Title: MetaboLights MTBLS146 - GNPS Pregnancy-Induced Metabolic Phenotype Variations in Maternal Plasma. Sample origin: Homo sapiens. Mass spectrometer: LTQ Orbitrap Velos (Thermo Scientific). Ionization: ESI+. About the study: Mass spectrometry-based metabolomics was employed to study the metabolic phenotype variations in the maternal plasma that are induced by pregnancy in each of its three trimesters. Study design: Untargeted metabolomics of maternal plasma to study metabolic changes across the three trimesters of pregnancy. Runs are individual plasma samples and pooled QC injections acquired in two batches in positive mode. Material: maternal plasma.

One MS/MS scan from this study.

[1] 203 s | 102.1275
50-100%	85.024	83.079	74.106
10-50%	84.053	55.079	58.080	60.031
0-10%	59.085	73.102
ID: Best ion formula, uncertain: C6H16N+. Some main peaks are unassigned, so the spectrum may be mixed.
